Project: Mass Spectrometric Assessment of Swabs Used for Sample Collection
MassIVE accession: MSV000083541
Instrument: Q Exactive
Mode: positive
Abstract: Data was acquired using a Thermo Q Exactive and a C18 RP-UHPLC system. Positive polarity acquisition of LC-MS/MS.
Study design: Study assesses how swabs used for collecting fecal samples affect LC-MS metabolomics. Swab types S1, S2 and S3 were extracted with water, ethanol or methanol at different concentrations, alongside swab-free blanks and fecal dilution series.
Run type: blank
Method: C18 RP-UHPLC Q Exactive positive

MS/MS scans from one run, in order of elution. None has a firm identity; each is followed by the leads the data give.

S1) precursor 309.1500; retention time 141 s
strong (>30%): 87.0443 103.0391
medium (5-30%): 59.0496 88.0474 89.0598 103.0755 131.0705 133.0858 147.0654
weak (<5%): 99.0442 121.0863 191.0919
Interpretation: Low-mass fragments fit 103.0391 C4H7O3+, 89.0598 C4H9O2+, 87.0443 C4H7O2+, 59.0496 C3H7O+. Commonly read as 89.0598 (polyethylene glycol unit), though other structures fit. Tentative formulas, best first: C20H21O3+ (82% of fragment height).

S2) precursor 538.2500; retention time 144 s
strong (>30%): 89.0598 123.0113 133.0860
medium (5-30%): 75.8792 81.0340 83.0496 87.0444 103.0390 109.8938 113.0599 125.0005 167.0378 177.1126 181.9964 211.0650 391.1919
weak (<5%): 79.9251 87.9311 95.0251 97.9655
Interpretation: Low-mass fragments fit 103.0390 C4H7O3+, 89.0598 C4H9O2+, 87.0444 C4H7O2+, 83.0496 C5H7O+, 81.0340 C5H5O+. Commonly read as 89.0598 (polyethylene glycol unit), though other structures fit.

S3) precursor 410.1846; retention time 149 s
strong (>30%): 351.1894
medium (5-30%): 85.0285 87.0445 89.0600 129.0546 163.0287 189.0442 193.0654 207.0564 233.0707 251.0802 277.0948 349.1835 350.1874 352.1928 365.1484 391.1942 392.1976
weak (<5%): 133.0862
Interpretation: Low-mass fragments fit 89.0600 C4H9O2+, 87.0445 C4H7O2+, 85.0285 C4H5O2+.

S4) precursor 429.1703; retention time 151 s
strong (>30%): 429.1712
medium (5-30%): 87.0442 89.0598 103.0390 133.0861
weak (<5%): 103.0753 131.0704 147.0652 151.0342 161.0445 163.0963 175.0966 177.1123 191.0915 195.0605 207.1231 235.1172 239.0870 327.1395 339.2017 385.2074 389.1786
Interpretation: Low-mass fragments fit 103.0390 C4H7O3+, 89.0598 C4H9O2+, 87.0442 C4H7O2+. Commonly read as 89.0598 (polyethylene glycol unit), though other structures fit. Tentative formulas, best first: C15H29N2O12+ (91% of fragment height).

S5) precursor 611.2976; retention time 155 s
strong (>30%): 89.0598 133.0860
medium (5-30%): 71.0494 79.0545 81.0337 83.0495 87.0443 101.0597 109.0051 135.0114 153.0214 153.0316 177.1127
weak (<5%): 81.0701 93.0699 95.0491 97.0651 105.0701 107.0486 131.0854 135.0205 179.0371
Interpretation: Low-mass fragments fit 89.0598 C4H9O2+, 87.0443 C4H7O2+, 79.0545 C6H7+. Commonly read as 89.0598 (polyethylene glycol unit), though other structures fit.

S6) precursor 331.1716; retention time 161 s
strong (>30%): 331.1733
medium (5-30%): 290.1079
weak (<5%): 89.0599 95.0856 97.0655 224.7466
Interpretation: Ion formula C14H28NaO7+; adduct and structure open. Another ion of the same compound would help confirm this.

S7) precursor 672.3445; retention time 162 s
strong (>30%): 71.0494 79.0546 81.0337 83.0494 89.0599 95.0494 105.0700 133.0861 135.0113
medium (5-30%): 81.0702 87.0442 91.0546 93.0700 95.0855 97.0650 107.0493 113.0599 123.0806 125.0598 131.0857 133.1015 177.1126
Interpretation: Low-mass fragments fit 131.0857 C10H11+, 105.0700 C8H9+, 95.0855 C7H11+, 93.0700 C7H9+, 91.0546 C7H7+, 89.0599 C4H9O2+, 87.0442 C4H7O2+, 81.0702 C6H9+, 79.0546 C6H7+. Commonly read as 91.0546 (benzyl or tropylium), 89.0599 (polyethylene glycol unit), though other structures fit.

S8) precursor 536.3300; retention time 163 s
strong (>30%): 87.0442 [C4H7O2+] 89.0598 [C4H9O2+]
medium (5-30%): 113.0598 [C6H9O2+] 131.0706 [C6H11O3+] 133.0861 177.1119
weak (<5%): 59.0497 73.0287 [C3H5O2+] 95.0492 [C6H7O+] 103.0392 [C4H7O3+] 117.0913 [C6H13O2+] 157.0861 175.0965 219.1228
Interpretation: C22H50NO13+; most likely C22H46O13 as [M+NH4]+. No structure assigned. Likely class: Organooxygen compounds. (p = 0.84)

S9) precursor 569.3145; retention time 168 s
strong (>30%): 569.3167 [precursor]
medium (5-30%): 79.0547 [C6H7+] 81.0338 [C5H5O+] 83.0495 [C5H7O+] 89.0600 [C4H9O2+ (piece *CCOCCO)]
weak (<5%): 81.0702 [C6H9+] 87.0445 [C4H7O2+] 91.0544 [C7H7+] 93.0700 [C7H9+] 95.0494 [C6H7O+] 95.0858 [C7H11+] 97.0651 [C6H9O+] 101.0600 [C5H9O2+] 105.0702 [C8H9+] 107.0493 [C7H7O+] 107.0861 [C8H11+] 109.0646 [C7H9O+] 110.9633 125.0601 [C7H9O2+] 131.0856 [C10H11+] 133.0864 145.1015 [C11H13+]
Interpretation: Likely dodecaethylene glycol, OCCOCCOCCOCCOCCOCCOCCOCCOCCOCCOCCOCCO (C24H50O13, [M+Na]+). Another ion of the same compound would help confirm this. (p = 0.78)

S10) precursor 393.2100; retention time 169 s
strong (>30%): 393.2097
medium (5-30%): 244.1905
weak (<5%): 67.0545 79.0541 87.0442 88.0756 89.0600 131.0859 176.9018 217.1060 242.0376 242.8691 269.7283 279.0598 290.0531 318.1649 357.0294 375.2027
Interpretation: Low-mass fragments fit 131.0859 C10H11+, 89.0600 C4H9O2+, 88.0756 C4H10NO+, 87.0442 C4H7O2+, 79.0541 C6H7+, 67.0545 C5H7+. Commonly read as 89.0600 (polyethylene glycol unit), though other structures fit. Tentative formulas, best first: C17H30N4NaO5+ (70% of fragment height).

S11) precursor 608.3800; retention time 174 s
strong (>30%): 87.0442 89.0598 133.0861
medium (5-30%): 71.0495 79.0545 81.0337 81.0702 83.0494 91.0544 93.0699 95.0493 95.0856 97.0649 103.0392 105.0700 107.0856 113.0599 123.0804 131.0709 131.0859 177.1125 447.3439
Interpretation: Low-mass fragments fit 131.0859 C10H11+, 131.0709 C6H11O3+, 107.0856 C8H11+, 105.0700 C8H9+, 103.0392 C4H7O3+, 95.0856 C7H11+, 93.0699 C7H9+, 91.0544 C7H7+, 89.0598 C4H9O2+, 87.0442 C4H7O2+, 81.0702 C6H9+, 79.0545 C6H7+. Commonly read as 89.0598 (polyethylene glycol unit), though other structures fit. Tentative formulas, best first: C33H54NO9+ (96% of fragment height). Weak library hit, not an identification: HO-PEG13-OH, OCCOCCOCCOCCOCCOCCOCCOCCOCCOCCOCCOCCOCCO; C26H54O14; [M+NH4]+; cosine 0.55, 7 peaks.

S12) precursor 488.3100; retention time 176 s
strong (>30%): 73.0288 [C3H5O2+] 89.0599 [C4H9O2+] 133.0861
medium (5-30%): 87.0441 [C4H7O2+] 103.0392 [C4H7O3+] 117.0550 [C5H9O3+] 177.1124 205.1074 [C9H17O5+] 415.2538 [C18H39O10+ (loss of C3H7NO)] 488.3075 [precursor]
weak (<5%): 90.0632 101.0599 131.0705 134.0896 221.1387 443.2479 [C19H39O11+ (loss of C2H7N)] 447.3451
Interpretation: C21H46NO11+; most likely C21H42O11 as [M+NH4]+. No structure assigned. (p = 0.71).
Possible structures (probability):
CCOC(=O)CCOCCOCCOCCOCCOCCOCCOCCOCCO as [M+NH4]+: 27%
OCCOCCOCCOCCOCCOCCOCCOCCOCCOCC1CO1 as [M+NH4]+: 7%
NCOCCOCCOCCOCCOCCOCCOCCOCCOCCOCCO as [M+H]+: 3%
O=CCCOCCOCCOCCOCCOCCOCCOCCOCCOCCO as [M+NH4]+ (in silico): 3%
other: 60%

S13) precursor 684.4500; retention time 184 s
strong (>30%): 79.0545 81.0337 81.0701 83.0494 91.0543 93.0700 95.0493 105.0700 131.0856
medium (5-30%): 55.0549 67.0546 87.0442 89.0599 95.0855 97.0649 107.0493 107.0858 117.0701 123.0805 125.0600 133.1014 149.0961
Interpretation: Low-mass fragments fit 131.0856 C10H11+, 117.0701 C9H9+, 107.0858 C8H11+, 105.0700 C8H9+, 95.0855 C7H11+, 93.0700 C7H9+, 91.0543 C7H7+, 89.0599 C4H9O2+, 87.0442 C4H7O2+, 81.0701 C6H9+, 79.0545 C6H7+, 67.0546 C5H7+, 55.0549 C4H7+. Commonly read as 91.0543 (benzyl or tropylium), 89.0599 (polyethylene glycol unit), though other structures fit.

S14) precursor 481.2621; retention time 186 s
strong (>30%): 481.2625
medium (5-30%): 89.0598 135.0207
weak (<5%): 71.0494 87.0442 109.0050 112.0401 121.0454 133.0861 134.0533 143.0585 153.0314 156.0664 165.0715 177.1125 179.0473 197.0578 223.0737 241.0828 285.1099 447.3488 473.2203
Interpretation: Low-mass fragments fit 112.0401 C5H6NO2+, 89.0598 C4H9O2+, 87.0442 C4H7O2+. Commonly read as 89.0598 (polyethylene glycol unit), though other structures fit.

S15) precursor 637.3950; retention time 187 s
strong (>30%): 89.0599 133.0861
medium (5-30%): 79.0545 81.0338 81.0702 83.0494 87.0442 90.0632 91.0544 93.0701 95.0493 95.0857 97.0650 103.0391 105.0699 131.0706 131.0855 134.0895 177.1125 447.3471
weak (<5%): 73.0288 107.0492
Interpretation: Low-mass fragments fit 131.0855 C10H11+, 105.0699 C8H9+, 103.0391 C4H7O3+, 95.0857 C7H11+, 93.0701 C7H9+, 91.0544 C7H7+, 89.0599 C4H9O2+, 87.0442 C4H7O2+, 81.0702 C6H9+, 79.0545 C6H7+. Commonly read as 89.0599 (polyethylene glycol unit), though other structures fit. Tentative formulas, best first: C35H57O10+ (90% of fragment height).

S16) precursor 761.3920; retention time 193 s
strong (>30%): 79.0545 [C6H7+] 81.0337 [C5H5O+] 81.0701 [C6H9+] 83.0494 [C5H7O+] 91.0543 [C7H7+] 93.0700 [C7H9+] 95.0492 [C6H7O+] 105.0700 [C8H9+] 131.0857 [C10H11+]
medium (5-30%): 55.0548 [C4H7+] 67.0547 [C5H7+] 95.0856 [C7H11+] 97.0649 [C6H9O+] 107.0492 [C7H7O+] 107.0855 [C8H11+] 109.0650 [C7H9O+] 117.0699 [C9H9+] 119.0856 [C9H11+] 123.0805 [C8H11O+] 125.0600 [C7H9O2+] 129.0700 [C10H9+] 149.0965 [C10H13O+]
Interpretation: Likely HO-PEG16-OH, OCCOCCOCCOCCOCCOCCOCCOCCOCCOCCOCCOCCOCCOCCOCCOCCO (C32H66O17, [M+K]+). Likely class: Organooxygen compounds. Another ion of the same compound would help confirm this. (p = 0.73)

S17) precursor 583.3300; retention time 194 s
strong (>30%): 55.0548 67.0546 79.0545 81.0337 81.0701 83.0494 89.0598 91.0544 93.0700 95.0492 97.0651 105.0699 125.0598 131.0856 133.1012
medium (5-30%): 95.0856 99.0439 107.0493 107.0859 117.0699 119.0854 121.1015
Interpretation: Low-mass fragments fit 131.0856 C10H11+, 121.1015 C9H13+, 119.0854 C9H11+, 117.0699 C9H9+, 107.0859 C8H11+, 105.0699 C8H9+, 95.0856 C7H11+, 93.0700 C7H9+, 91.0544 C7H7+, 89.0598 C4H9O2+, 81.0701 C6H9+, 79.0545 C6H7+, 67.0546 C5H7+, 55.0548 C4H7+. Commonly read as 91.0544 (benzyl or tropylium), 89.0598 (polyethylene glycol unit), though other structures fit. Tentative formulas, best first: C27H51O13+ (100% of fragment height).

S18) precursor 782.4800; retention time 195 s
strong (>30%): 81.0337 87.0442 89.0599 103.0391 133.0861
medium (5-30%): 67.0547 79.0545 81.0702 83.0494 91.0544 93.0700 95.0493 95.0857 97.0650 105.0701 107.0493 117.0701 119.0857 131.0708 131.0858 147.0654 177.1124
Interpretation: Low-mass fragments fit 131.0858 C10H11+, 131.0708 C6H11O3+, 119.0857 C9H11+, 117.0701 C9H9+, 105.0701 C8H9+, 103.0391 C4H7O3+, 95.0857 C7H11+, 93.0700 C7H9+, 91.0544 C7H7+, 89.0599 C4H9O2+, 87.0442 C4H7O2+, 81.0702 C6H9+, 79.0545 C6H7+, 67.0547 C5H7+. Commonly read as 89.0599 (polyethylene glycol unit), though other structures fit.

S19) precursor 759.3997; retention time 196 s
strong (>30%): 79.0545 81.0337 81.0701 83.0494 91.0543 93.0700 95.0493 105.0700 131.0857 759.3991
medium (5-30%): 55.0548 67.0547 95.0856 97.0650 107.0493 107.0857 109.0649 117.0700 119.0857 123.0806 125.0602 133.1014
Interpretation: Low-mass fragments fit 131.0857 C10H11+, 125.0602 C7H9O2+, 119.0857 C9H11+, 117.0700 C9H9+, 107.0857 C8H11+, 105.0700 C8H9+, 95.0856 C7H11+, 93.0700 C7H9+, 91.0543 C7H7+, 81.0701 C6H9+, 79.0545 C6H7+, 67.0547 C5H7+, 55.0548 C4H7+. Commonly read as 91.0543 (benzyl or tropylium), though other structures fit. Tentative formulas, best first: C34H63O18+ (100% of fragment height).

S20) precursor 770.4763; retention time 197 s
strong (>30%): 87.0442 [C4H7O2+] 89.0598 [C4H9O2+] 133.0861
medium (5-30%): 59.0496 [C3H7O+] 79.0545 [C6H7+] 81.0337 [C5H5O+] 81.0701 [C6H9+] 83.0493 [C5H7O+] 90.0632 91.0544 [C7H7+] 93.0700 [C7H9+] 95.0492 [C6H7O+] 95.0856 [C7H11+] 97.0650 [C6H9O+] 103.0391 [C4H7O3+] 103.0755 [C5H11O2+] 105.0700 [C8H9+] 131.0705 [C6H11O3+] 131.0854 [C10H11+] 175.0966 [C8H15O4+] 177.1123 447.3480
Interpretation: Best ion formula, uncertain: C33H72NO18+. (p = 0.62)

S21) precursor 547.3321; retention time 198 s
strong (>30%): 89.0598 [C4H9O2+] 133.0861
medium (5-30%): 87.0442 [C4H7O2+] 177.1123
weak (<5%): 71.0494 73.0288 73.0652 103.0392 107.0706 131.0704 447.3488
Interpretation: [M+H]+ of C24H50O13; probably dodecaethylene glycol, OCCOCCOCCOCCOCCOCCOCCOCCOCCOCCOCCOCCO or a near isomer. (p = 0.81).
Possible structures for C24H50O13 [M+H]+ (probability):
dodecaethylene glycol, OCCOCCOCCOCCOCCOCCOCCOCCOCCOCCOCCOCCO: 41%
other: 59%

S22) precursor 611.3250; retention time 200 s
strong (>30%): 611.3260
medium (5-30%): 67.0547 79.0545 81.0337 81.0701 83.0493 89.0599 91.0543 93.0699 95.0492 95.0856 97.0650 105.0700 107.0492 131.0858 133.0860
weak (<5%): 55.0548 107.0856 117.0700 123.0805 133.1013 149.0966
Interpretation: Low-mass fragments fit 131.0858 C10H11+, 117.0700 C9H9+, 107.0856 C8H11+, 105.0700 C8H9+, 95.0856 C7H11+, 93.0699 C7H9+, 91.0543 C7H7+, 89.0599 C4H9O2+, 81.0701 C6H9+, 79.0545 C6H7+, 67.0547 C5H7+, 55.0548 C4H7+. Commonly read as 91.0543 (benzyl or tropylium), 89.0599 (polyethylene glycol unit), though other structures fit. Tentative formulas, best first: C28H51O14+ (100% of fragment height).
